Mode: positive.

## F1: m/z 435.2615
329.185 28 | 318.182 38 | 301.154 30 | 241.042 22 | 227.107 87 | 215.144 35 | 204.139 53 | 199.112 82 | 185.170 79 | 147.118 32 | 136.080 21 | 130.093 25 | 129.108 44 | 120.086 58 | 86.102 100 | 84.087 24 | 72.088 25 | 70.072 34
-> Ion formula probably C22H35N4O5+. The call may need more than this one scan. RT 194 s.

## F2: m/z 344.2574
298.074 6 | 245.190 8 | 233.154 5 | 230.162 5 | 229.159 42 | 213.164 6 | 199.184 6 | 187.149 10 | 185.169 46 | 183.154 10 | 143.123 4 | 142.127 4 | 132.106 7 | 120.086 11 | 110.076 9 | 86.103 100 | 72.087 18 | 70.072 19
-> Ion formula probably C17H34N3O4+. A better scan would help confirm this. Some main peaks are unassigned, so the spectrum may be mixed. RT 205 s.

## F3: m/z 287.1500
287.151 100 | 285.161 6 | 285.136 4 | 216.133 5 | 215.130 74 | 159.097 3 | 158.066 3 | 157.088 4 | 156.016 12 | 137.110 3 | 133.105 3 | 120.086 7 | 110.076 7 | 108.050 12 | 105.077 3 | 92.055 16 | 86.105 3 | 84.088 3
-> Ion C12H24NaO6+, likely [M+Na]+ of C12H24O6; structure open. Likely class: Carboxylic acids and derivatives. A better scan would help confirm this. RT 212 s.
Fragment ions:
  215.130 = C11H19O4+ (loss of CH5NaO2)
  287.151 = C12H24NaO6+ precursor
Chance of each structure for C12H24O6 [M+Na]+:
  3-[2-[2-(2-propoxyethoxy)ethoxy]ethoxy]propanoic acid, CCCOCCOCCOCCOCCC(=O)O, p=39%
  other, p=61%

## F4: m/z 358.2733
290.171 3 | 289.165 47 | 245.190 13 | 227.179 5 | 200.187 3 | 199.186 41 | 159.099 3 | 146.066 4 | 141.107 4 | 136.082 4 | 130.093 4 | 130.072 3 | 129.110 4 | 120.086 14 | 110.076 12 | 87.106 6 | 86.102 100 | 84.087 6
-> Ion formula probably C18H36N3O4+. Some main peaks are unassigned, so the spectrum may be mixed. RT 218 s.

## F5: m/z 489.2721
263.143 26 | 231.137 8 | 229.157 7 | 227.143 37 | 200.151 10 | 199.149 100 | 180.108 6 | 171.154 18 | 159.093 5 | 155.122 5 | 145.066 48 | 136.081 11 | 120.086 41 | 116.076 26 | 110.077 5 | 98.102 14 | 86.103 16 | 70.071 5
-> Ion formula probably C25H37N4O6+. RT 217 s.
Fragment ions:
  145.066 = C10H9O+
  159.093 = C10H11N2+
  199.149 = C15H19+
  227.143 = C16H19O+
  229.157 = C11H21N2O3+

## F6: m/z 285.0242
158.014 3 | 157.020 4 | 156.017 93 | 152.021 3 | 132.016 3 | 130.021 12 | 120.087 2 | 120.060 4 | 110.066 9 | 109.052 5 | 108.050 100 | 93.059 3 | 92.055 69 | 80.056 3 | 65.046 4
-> Likely Sulfachloropyridazine, Nc1ccc(S(=O)(=O)Nc2ccc(Cl)nn2)cc1 (C10H9ClN4O2S, [M+H]+). Some main peaks are unassigned, so the spectrum may be mixed. RT 205 s.

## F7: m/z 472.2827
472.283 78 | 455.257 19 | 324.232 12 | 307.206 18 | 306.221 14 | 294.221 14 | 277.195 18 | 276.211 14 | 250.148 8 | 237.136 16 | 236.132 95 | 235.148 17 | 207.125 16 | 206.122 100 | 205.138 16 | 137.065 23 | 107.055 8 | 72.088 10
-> Ion formula probably C26H38N3O5+. RT 205 s.
Fragment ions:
  235.148 = C18H19+
  455.257 = C26H35N2O5+ (loss of NH3)
  472.283 = C26H38N3O5+ precursor
Chance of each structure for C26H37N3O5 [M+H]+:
  COc1cc(CCC(=O)NCCCN(CCCCN)C(=O)CCc2ccc(O)cc2)ccc1O (in silico), p=7%
  COc1cc(CCC(=O)NCCCCNCCCNC(=O)CCc2ccc(O)cc2)ccc1O (in silico), p=3%
  other, p=90%

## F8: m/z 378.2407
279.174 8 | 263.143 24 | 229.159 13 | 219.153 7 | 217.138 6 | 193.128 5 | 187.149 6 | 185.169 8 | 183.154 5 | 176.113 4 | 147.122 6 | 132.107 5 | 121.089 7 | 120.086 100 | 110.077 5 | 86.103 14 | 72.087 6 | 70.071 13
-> Ion formula probably C20H32N3O4+. Some main peaks are unassigned, so the spectrum may be mixed. RT 220 s.

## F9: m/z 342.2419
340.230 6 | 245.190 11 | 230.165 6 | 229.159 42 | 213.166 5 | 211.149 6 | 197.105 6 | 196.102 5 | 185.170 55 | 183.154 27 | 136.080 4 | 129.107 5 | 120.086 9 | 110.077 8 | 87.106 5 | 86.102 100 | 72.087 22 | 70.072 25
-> Ion C17H32N3O4+, likely [M+H]+ of C17H31N3O4; structure open. Some main peaks are unassigned, so the spectrum may be mixed. RT 204 s.

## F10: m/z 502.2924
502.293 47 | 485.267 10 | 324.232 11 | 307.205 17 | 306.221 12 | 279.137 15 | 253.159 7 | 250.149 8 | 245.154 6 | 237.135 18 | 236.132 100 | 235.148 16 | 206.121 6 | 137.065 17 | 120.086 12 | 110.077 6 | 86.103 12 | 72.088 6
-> Ion formula probably C27H40N3O6+. RT 211 s.
Fragment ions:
  206.121 = C12H16NO2+
  235.148 = C18H19+
  279.137 = C14H19N2O4+
  485.267 = C27H37N2O6+ (loss of NH3)
  502.293 = C27H40N3O6+ precursor
Chance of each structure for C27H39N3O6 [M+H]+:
  COc1cc(CCC(=O)NCCCN(CCCCN)C(=O)CCc2ccc(O)c(OC)c2)ccc1O (in silico), p=9%
  COc1cc(CCC(=O)NCCCCNCCCNC(=O)CCc2ccc(O)c(OC)c2)ccc1O (in silico), p=4%
  other, p=87%

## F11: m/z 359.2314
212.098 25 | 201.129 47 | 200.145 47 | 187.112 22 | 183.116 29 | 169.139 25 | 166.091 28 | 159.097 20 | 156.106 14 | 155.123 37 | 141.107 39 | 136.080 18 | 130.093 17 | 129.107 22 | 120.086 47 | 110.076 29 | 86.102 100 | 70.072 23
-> Ion formula probably C16H31N4O5+. Some main peaks are unassigned, so the spectrum may be mixed. RT 198 s.

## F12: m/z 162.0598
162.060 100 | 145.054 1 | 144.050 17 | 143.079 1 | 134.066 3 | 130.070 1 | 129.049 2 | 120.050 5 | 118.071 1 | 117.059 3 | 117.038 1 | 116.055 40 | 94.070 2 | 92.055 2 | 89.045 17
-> Ion C6H12NO2S+, likely [M+H]+ of C6H11NO2S; structure open. RT 202 s.
Fragment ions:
  92.055 = C3H10NS+ (loss of C3H2O2)
  116.055 = C5H10NS+ (loss of CH2O2)
  120.050 = C4H10NOS+ (loss of C2H2O)
  144.050 = C6H10NOS+ (loss of H2O)
  162.060 = C6H12NO2S+ precursor

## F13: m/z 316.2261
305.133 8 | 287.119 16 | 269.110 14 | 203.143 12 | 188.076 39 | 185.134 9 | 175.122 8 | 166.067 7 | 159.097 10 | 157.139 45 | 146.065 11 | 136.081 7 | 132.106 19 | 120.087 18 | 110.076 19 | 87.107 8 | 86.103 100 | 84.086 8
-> Ion formula probably C15H30N3O4+. Some main peaks are unassigned, so the spectrum may be mixed. RT 199 s.

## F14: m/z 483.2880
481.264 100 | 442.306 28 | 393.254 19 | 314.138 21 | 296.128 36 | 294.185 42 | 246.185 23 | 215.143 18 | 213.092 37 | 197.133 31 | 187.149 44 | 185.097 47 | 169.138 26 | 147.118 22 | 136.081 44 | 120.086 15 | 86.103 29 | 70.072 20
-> Low-mass fragments fit 147.118 C11H15+. RT 204 s.

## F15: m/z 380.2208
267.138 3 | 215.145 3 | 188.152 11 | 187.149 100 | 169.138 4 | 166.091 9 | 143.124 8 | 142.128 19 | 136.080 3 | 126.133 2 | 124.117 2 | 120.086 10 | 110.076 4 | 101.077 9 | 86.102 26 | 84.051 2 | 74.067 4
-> Ion C19H30N3O5+, likely [M+H]+ of C19H29N3O5; structure open. Likely class: Polypeptides. RT 207 s.
Fragment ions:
  187.149 = C14H19+
Chance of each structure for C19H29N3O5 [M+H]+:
  Thr-Leu-Phe, CC(C)CC(NC(=O)C(N)C(C)O)C(=O)NC(Cc1ccccc1)C(=O)O, p=12%
  Thr-Ile-Phe, CCC(C)C(NC(=O)C(N)C(C)O)C(=O)NC(Cc1ccccc1)C(=O)O, p=11%
  other, p=77%

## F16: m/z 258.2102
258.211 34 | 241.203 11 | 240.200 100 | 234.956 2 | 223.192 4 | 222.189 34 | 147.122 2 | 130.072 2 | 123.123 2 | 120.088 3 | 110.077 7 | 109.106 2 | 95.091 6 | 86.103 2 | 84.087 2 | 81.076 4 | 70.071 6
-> Ion formula probably C14H28NO3+. A better scan would help confirm this. RT 197 s.

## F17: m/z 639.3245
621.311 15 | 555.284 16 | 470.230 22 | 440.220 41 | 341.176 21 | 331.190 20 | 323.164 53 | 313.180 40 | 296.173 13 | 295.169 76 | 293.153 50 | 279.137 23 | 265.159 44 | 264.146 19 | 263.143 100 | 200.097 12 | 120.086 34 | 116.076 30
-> Ion formula probably C30H47N4O11+. RT 210 s.
Fragment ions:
  621.311 = C30H45N4O10+ (loss of H2O)
Chance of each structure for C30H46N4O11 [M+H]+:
  CC(C)CC(NC(=O)C(NCC(=O)C(O)C(O)C(O)CO)C(C)O)C(=O)NC(Cc1ccccc1)C(=O)N1CCCC1C(=O)O (in silico), p=14%
  other, p=86%

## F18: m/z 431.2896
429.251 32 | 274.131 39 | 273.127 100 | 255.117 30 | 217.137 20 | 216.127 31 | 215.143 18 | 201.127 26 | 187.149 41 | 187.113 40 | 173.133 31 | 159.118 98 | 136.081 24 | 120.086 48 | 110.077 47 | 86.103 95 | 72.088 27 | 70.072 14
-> Low-mass fragments fit 159.118 C12H15+. RT 218 s.

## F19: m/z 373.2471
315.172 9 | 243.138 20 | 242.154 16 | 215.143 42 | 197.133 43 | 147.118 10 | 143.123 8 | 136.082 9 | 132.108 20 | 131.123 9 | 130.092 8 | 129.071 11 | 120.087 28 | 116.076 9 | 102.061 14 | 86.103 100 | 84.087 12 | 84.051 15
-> Ion C17H33N4O5+, likely [M+H]+ of C17H32N4O5; structure open. RT 201 s.

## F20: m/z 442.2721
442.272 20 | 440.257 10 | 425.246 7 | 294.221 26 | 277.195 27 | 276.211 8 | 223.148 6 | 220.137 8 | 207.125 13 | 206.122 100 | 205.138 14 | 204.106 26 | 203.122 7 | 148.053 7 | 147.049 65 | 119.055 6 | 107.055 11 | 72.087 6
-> Ion formula C25H36N3O4+; adduct and structure open. A better scan would help confirm this. Some main peaks are unassigned, so the spectrum may be mixed. RT 211 s.

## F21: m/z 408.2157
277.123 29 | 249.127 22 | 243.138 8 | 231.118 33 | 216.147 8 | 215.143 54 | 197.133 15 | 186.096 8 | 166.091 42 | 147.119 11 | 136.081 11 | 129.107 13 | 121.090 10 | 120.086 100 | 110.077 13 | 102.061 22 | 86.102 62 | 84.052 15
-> Ion formula C20H30N3O6+; adduct and structure open. A better scan would help confirm this. RT 212 s.

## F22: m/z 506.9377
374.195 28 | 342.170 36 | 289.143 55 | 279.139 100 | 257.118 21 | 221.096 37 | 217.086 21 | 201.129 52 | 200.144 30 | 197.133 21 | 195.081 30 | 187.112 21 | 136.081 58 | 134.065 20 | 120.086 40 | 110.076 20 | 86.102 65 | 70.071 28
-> Unknown. RT 195 s.

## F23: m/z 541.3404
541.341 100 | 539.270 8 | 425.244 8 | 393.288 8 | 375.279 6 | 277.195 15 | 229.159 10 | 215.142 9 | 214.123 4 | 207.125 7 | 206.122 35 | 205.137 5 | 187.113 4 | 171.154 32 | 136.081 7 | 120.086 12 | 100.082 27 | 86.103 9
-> Ion formula probably C30H45N4O5+. A better scan would help confirm this. RT 210 s.

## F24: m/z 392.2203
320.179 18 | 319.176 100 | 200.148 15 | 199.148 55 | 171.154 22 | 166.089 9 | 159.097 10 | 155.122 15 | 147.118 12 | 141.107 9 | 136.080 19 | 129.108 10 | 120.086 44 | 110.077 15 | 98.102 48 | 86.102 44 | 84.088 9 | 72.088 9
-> Ion formula probably C20H30N3O5+. A better scan would help confirm this. RT 207 s.

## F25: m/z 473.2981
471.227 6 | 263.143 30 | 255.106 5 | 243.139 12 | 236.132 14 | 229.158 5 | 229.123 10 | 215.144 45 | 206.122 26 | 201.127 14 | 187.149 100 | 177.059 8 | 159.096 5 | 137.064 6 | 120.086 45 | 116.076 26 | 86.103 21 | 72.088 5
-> Ion C22H41N4O7+, likely [M+H]+ of C22H40N4O7; structure open. A better scan would help confirm this. RT 219 s.
Fragment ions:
  187.149 = C14H19+
  215.144 = C15H19O+
  229.123 = C15H17O2+
  243.139 = C16H19O2+

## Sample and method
Organism or sample type: Mus musculus
MS platform: impact
Study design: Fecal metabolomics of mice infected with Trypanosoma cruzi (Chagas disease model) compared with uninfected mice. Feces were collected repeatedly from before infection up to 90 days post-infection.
Infection phase: post
Treatment: uninfected control
Extract: 50% methanol
Method: LC-MS C18 positive ESI, maXis Impact
Material: feces
Health: healthy
Time: day 10 post-infection
Latitude and longitude as deposited: 32.84 N, 117.26 W
MassIVE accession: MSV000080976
